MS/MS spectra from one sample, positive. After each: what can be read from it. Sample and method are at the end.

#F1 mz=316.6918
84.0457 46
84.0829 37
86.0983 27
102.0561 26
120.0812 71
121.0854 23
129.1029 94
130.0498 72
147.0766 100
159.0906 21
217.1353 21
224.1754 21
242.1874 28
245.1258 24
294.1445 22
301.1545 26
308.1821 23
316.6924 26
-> Not annotated. It comes off at 3.0 min.

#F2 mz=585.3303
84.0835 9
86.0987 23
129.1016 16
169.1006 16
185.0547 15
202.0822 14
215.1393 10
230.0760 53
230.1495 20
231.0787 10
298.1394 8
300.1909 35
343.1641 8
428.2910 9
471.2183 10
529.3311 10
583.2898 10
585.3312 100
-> Fragments with one fitting formula: 169.1006 C13H13+. It comes off at 3.0 min.

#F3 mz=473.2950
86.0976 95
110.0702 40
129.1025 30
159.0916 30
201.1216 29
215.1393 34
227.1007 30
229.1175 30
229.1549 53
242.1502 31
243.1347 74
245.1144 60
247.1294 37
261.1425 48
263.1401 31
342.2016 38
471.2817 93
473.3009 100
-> Fragments with one fitting formula: 159.0916 C10H11N2+, 129.1025 C6H13N2O+. It comes off at 3.1 min.

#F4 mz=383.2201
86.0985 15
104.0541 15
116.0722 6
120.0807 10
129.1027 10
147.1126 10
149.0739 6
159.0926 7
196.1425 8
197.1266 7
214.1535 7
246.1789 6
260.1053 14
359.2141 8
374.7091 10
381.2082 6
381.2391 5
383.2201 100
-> Fragments with one fitting formula: 147.1126 C6H15N2O2+, 129.1027 C6H13N2O+, 120.0807 C8H10N+. It comes off at 3.1 min.

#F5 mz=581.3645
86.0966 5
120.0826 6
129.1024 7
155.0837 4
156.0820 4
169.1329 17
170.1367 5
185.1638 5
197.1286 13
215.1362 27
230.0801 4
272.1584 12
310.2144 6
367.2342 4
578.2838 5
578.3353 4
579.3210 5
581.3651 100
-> Best ion formula, uncertain: C28H49N6O7+. Estimated probability 0.58. It comes off at 3.1 min.
Possible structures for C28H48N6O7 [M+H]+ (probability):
- CC(C)CC(NC(=O)C(NC(=O)C1CCCN1)C(C)C)C(=O)NCC(=O)N1CCCC1C(=O)NC(C(=O)O)C(C)C, p=0.39
- none of these, p=0.61
Peak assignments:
- 86.0966 C5H12N+
- 129.1024 C6H13N2O+
- 169.1329 C9H17N2O+
- 197.1286 C10H17N2O2+
- 272.1584 C10H20N6O3+•
- 367.2342 C18H31N4O4+
- 581.3651 precursor

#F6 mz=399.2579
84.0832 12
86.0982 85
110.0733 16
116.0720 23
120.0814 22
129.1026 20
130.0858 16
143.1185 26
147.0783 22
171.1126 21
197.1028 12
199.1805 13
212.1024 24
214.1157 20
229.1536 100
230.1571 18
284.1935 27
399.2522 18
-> Best ion formula, uncertain: C19H35N4O5+. This scan alone may not settle the call. It comes off at 3.2 min.

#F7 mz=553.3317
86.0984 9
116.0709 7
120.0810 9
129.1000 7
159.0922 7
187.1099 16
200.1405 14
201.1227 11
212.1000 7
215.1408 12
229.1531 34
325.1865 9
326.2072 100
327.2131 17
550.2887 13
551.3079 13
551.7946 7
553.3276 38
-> C26H45N6O7+; most likely C26H44N6O7 as [M+H]+. No structure assigned. This scan alone may not settle the call. Estimated probability 0.81. It comes off at 3.2 min.
Possible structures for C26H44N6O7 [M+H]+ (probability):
- CCC(C)C(NC(=O)C(N)CC(N)=O)C(=O)N1CCCC1C(=O)N1CCCC1C(=O)NC(CC(C)C)C(=O)O, p=0.34
- none of these, p=0.66
Peak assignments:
- 116.0709 C5H10NO2+
- 120.0810 C8H10N+
- 159.0922 C10H11N2+
- 187.1099 C11H13N3+•
- 201.1227 C9H17N2O3+
- 215.1408 C13H17N3+•
- 325.1865 C15H25N4O4+
- 326.2072 C16H28N3O4+

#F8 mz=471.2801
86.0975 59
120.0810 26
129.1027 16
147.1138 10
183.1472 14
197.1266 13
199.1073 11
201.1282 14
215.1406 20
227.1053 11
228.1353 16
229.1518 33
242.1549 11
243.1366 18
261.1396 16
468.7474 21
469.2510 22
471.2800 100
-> Best ion formula, uncertain: C22H39N4O7+. This scan alone may not settle the call. It comes off at 3.2 min.

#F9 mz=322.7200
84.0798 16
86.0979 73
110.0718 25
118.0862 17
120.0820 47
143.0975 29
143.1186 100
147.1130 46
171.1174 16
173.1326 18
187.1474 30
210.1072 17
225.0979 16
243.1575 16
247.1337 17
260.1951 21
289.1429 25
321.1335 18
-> Fragments with one fitting formula: 118.0862 C5H12NO2+. It comes off at 3.2 min.

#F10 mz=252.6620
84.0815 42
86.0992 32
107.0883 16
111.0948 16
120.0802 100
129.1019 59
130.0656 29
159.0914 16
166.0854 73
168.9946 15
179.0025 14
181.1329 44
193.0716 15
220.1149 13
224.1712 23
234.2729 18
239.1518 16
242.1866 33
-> No confident match or formula. It comes off at 3.2 min.

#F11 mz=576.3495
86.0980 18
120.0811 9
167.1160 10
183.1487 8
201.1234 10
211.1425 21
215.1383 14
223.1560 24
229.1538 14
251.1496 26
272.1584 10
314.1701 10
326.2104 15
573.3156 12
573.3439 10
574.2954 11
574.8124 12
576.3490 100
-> Best ion formula, uncertain: C28H46N7O6+. Estimated probability 0.53. It comes off at 3.2 min.
Possible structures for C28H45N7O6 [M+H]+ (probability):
- CC(C)CC(N)C(=O)NC(Cc1cnc[nH]1)C(=O)N1CCCC1C(=O)NC(CC(C)C)C(=O)N1CCCC1C(=O)O (in silico), p=0.09
- CC(C)CC(NC(=O)C1CCCN1C(=O)C(CC(C)C)NC(=O)C(N)Cc1cnc[nH]1)C(=O)N1CCCC1C(=O)O, p=0.03
- none of these, p=0.88
Peak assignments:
- 120.0811 C8H10N+
- 167.1160 C7H13N5+•
- 183.1487 C10H19N2O+
- 201.1234 C9H17N2O3+
- 211.1425 C9H17N5O+•
- 215.1383 C10H19N2O3+
- 223.1560 C11H19N4O+
- 229.1538 C11H21N2O3+
- 272.1584 C10H20N6O3+•
- 576.3490 precursor

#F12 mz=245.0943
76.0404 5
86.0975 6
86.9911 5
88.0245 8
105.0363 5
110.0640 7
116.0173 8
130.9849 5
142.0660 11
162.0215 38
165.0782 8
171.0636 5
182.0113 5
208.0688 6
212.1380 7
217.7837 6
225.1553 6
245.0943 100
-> Fragments with one fitting formula: 142.0660 C10H8N+. It comes off at 3.3 min.

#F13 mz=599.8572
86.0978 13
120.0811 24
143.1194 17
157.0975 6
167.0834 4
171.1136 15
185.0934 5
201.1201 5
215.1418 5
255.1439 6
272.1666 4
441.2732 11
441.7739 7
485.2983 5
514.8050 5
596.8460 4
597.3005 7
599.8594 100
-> Fragments with one fitting formula: 157.0975 C7H13N2O2+, 120.0811 C8H10N+. It comes off at 3.3 min.

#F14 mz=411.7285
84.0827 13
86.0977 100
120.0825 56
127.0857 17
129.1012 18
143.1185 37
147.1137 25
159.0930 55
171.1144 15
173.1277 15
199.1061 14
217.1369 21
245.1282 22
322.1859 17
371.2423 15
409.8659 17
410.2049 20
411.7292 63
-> Fragments with one fitting formula: 143.1185 C7H15N2O+. It comes off at 3.4 min.

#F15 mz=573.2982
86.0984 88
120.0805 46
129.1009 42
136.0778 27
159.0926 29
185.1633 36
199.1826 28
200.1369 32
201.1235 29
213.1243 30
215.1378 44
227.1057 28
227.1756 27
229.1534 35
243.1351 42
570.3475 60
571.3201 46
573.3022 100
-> Fragments with one fitting formula: 120.0805 C8H10N+. It comes off at 3.4 min.

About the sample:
Sample origin: Mus musculus
Acquired on: maXis
Preparation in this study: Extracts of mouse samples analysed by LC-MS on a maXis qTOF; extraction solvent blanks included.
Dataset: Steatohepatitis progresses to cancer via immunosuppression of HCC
Tags: HCC, NAFLD, NASH
